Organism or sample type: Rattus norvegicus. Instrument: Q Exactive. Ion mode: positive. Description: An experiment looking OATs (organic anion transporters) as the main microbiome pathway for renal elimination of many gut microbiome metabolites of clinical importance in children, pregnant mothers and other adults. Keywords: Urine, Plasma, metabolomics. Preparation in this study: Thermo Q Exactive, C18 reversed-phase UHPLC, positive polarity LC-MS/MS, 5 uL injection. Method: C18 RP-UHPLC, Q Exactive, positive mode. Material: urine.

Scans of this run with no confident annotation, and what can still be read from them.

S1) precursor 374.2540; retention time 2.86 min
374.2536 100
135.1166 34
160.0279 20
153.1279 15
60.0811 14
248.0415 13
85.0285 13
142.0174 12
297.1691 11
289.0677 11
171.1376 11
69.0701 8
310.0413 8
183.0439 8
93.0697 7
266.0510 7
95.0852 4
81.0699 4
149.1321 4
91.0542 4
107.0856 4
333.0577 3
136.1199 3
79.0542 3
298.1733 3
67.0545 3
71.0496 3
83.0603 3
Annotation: Ion C19H36NO6+, likely [M+H]+ of C19H35NO6; structure open. A better scan would help confirm this.

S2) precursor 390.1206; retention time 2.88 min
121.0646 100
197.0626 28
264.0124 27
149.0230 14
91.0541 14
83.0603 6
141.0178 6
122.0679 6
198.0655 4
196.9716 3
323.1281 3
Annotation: By mass alone: 121.0646 C8H9O+, 91.0541 C7H7+, 83.0603 C4H7N2+. No formula scored well. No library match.

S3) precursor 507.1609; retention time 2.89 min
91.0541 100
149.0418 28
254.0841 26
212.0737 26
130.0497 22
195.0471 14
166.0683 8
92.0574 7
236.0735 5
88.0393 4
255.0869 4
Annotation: Best ion formula, uncertain: C24H31N2O6S2+.

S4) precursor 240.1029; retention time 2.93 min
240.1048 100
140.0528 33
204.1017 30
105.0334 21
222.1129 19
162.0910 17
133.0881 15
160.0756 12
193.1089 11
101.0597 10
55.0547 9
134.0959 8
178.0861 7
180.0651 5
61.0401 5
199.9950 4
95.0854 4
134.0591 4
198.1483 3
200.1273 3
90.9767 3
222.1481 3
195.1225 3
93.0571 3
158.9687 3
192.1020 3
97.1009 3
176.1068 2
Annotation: By mass alone: 134.0959 C9H12N+, 101.0597 C5H9O2+, 55.0547 C4H7+. No formula scored well. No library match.

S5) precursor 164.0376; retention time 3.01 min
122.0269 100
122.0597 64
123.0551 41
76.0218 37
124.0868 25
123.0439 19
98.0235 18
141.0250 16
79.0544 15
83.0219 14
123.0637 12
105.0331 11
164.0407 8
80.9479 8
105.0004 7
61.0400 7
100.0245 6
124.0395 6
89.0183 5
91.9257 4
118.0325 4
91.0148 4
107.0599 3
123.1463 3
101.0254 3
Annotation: Losses from the precursor: C2H2O to 122.0269. Ion C5H10NO3S+, likely [M+H]+ of C5H9NO3S; structure open. Some main peaks are unassigned, so the spectrum may be mixed.

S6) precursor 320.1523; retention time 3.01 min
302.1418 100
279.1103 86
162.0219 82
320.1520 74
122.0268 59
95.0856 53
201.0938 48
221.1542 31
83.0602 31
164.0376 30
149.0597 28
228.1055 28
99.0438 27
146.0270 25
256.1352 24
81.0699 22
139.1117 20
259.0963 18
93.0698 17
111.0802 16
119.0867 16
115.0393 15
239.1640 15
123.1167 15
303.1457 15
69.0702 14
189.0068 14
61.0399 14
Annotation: Losses from the precursor: H2O to 302.1418. Best ion formula, uncertain: C14H26NO5S+.
Structure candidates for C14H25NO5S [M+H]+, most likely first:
  CCCCCC1OC(O)CC1SCC(NC(C)=O)C(=O)O: 21%
  CCCCCC(O)C(CC=O)SCC(NC(C)=O)C(=O)O: 8%
  other: 71%

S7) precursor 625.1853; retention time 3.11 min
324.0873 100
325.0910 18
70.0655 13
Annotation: Likely 4-[3-hydroxypropyl(propyl)sulfamoyl]benzoic acid, CCCN(CCCO)S(=O)(=O)c1ccc(C(=O)O)cc1 (C13H19NO5S, [2M+Na]+). Class: Benzene and substituted derivatives. Another ion of the same compound would help confirm this.

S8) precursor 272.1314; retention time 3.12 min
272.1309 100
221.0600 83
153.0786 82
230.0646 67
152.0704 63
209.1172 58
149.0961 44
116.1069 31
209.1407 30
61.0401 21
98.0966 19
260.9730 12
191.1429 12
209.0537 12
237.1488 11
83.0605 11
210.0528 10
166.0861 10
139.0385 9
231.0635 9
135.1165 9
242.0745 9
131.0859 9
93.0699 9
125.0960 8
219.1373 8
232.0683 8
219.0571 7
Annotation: Best ion formula, uncertain: C13H22NO3S+. Another ion of the same compound would help confirm this.

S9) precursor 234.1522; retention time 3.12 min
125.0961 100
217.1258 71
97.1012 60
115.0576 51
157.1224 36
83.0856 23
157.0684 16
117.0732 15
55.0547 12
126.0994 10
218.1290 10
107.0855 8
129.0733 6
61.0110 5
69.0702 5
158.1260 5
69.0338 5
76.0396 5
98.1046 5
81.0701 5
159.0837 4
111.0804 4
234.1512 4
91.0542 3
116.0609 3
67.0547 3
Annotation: Losses from the precursor: NH3 to 217.1258. Ion C11H24NO2S+, likely [M+NH4]+ of C11H20O2S; structure open. A better scan would help confirm this.

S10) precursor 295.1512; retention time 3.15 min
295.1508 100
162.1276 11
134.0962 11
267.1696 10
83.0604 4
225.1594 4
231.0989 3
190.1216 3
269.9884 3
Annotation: Best ion formula, uncertain: C14H24NaO5+. Another ion of the same compound would help confirm this.

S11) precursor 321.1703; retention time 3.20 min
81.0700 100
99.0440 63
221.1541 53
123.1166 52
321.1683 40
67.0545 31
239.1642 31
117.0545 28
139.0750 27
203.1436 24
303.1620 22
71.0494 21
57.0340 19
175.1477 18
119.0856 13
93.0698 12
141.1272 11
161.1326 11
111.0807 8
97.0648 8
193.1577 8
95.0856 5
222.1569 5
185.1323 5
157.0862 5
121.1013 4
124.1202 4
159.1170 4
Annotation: By mass alone: 123.1166 C9H15+, 99.0440 C5H7O2+, 81.0700 C6H9+. Tentative formulas, best first: C18H25O5+ (92% of fragment height). The first would be C18H24O5 as [M+H]+. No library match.

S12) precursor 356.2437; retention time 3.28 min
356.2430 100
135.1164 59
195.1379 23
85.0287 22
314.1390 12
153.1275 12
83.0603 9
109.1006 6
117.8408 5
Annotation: Fragments: 195.1379 C12H19O2+, 153.1275 C10H17O+, 135.1164 C10H15+, 85.0287 C4H5O2+. Best ion formula, uncertain: C19H34NO5+.

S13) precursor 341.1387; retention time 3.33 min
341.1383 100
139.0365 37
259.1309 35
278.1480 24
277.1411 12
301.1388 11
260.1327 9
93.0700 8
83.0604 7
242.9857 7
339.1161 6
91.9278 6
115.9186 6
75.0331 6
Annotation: By mass alone: 93.0700 C7H9+, 83.0604 C4H7N2+. No formula scored well. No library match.

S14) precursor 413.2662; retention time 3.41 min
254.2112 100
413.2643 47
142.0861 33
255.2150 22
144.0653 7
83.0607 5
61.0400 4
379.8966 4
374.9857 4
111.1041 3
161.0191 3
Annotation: By mass alone: 144.0653 C6H10NO3+, 142.0861 C7H12NO2+. No formula scored well. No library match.

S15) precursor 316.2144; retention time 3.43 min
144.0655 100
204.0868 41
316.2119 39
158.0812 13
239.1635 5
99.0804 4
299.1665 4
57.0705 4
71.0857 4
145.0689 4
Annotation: No formula scored well. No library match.

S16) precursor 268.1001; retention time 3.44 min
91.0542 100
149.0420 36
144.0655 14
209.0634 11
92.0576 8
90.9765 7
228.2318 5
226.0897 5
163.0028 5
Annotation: Tentatively methyl (2R)-2-acetamido-3-benzylsulfanylpropanoate, COC(=O)C(CSCc1ccccc1)NC(C)=O (C13H17NO3S, [M+H]+).
Structure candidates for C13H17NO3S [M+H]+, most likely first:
  methyl (2R)-2-acetamido-3-benzylsulfanylpropanoate, COC(=O)C(CSCc1ccccc1)NC(C)=O: 67%
  other: 33%

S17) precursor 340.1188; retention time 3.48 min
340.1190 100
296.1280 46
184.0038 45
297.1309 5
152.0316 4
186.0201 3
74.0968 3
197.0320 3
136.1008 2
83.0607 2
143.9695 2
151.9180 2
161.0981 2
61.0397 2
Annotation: Losses from the precursor: CO2 to 296.1280. By mass alone: 83.0607 C4H7N2+, 74.0968 C4H12N+. No formula scored well. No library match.

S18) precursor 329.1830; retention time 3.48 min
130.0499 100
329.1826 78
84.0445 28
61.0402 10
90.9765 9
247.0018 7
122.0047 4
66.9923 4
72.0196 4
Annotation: Peaks explained: 130.0499 C5H8NO3+, 84.0445 C4H6NO+. Ion C17H26N2NaO3+, likely [M+Na]+ of C17H26N2O3; structure open.

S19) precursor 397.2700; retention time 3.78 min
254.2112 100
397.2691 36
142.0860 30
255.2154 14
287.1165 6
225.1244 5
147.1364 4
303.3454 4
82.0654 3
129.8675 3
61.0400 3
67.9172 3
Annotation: By mass alone: 142.0860 C7H12NO2+. Tentative formulas, best first: C21H37N2O5+ (54% of fragment height). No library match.
